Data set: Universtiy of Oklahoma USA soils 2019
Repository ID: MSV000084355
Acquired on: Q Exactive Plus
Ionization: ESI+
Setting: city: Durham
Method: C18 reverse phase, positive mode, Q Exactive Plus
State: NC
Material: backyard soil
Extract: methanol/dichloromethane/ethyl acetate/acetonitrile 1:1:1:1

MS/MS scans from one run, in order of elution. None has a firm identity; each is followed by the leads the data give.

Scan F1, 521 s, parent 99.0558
strong (>30%): 99.056 [C4H7N2O+ precursor]
medium (5-30%): 56.050 [C3H6N+] 57.045 [C2H5N2+] 58.066 81.045 [C4H5N2+] 81.070 82.029 [C4H4NO+] 82.066
weak (<5%): 62.990 71.050 73.041 [C2H5N2O+]
Interpretation: C4H7N2O+; most likely C4H6N2O as [M+H]+. No structure assigned.

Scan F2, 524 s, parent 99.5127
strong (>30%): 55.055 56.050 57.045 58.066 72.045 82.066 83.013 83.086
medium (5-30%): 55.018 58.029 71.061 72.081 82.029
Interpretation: No confident formula. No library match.

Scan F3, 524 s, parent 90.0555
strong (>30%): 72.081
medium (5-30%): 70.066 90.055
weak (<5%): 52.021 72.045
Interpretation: The ion is C3H8NO2+. Some main peaks are unassigned, so the spectrum may be mixed.

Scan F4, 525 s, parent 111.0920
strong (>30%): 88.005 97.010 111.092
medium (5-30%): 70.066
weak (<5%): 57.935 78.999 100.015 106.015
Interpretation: The ion is C6H11N2+. This scan alone may not settle the call. Some main peaks are unassigned, so the spectrum may be mixed.

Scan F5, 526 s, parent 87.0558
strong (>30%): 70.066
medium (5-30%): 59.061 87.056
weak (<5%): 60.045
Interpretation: The ion is C3H7N2O+. This scan alone may not settle the call.

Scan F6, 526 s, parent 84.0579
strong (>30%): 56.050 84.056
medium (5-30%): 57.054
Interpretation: C3H6N3+; most likely C3H5N3 as [M+H]+. No structure assigned.

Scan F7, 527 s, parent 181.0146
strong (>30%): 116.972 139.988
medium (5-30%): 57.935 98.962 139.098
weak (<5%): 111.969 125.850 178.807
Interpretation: Likely inorganic or metal-containing ion.

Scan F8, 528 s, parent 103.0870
strong (>30%): 59.061 [C2H7N2+] 60.045 [C2H6NO+]
medium (5-30%): 56.966 61.040
Interpretation: C4H11N2O+; most likely C4H10N2O as [M+H]+. No structure assigned.
Structure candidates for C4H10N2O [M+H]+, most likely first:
  0.07 2,5-dimethyl-1,3,4-oxadiazolidine, CC1NNC(C)O1
  0.04 N',N'-dimethylacetohydrazide, CC(=O)NN(C)C
  0.89 not listed

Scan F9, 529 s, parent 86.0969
strong (>30%): 86.097 [C5H12N+ precursor]
medium (5-30%): 58.066 [C3H8N+] 69.034 69.070 [C5H9+]
weak (<5%): 71.074
Interpretation: C5H12N+; most likely C5H11N as [M+H]+. No structure assigned.
Structure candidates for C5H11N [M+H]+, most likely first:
  0.20 Piperidine, C1CCNCC1
  0.10 3-methylbutan-1-imine, CC(C)CC=N
  0.04 2-methylbutan-1-imine, CCC(C)C=N
  0.66 not listed

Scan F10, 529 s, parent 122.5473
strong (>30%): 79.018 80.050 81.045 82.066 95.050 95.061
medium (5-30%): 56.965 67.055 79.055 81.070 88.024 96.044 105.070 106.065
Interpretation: No confident formula. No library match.

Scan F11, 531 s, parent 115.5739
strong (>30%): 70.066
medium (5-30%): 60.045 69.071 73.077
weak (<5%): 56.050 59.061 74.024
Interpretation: No confident formula. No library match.

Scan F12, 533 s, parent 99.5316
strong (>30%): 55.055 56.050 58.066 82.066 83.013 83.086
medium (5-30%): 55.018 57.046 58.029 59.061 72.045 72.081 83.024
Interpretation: No confident formula. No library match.

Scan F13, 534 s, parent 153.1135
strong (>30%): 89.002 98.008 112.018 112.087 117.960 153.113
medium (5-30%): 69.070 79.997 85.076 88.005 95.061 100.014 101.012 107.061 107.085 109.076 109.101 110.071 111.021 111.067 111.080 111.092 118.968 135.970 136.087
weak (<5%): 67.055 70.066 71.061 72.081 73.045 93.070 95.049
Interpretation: Tentative composition C7H13N4+. Some main peaks are unassigned, so the spectrum may be mixed.

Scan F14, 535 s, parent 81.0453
strong (>30%): 54.035 [C3H4N+] 81.045 [C4H5N2+ precursor]
medium (5-30%): 79.055
weak (<5%): 71.890
Interpretation: C4H5N2+; most likely C4H4N2 as [M+H]+. No structure assigned. This scan alone may not settle the call.
Structure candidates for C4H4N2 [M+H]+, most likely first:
  0.19 Pyrimidine, c1cncnc1
  0.15 Pyrazine, c1cnccn1
  0.05 Pyridazine, c1ccnnc1
  0.61 not listed

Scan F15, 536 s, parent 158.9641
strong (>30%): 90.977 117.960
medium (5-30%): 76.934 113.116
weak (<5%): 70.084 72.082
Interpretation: Likely inorganic or metal-containing ion.

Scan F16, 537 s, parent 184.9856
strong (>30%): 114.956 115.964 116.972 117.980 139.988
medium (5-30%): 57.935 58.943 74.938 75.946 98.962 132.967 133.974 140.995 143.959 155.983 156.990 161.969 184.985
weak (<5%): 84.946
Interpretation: Likely inorganic or metal-containing ion.
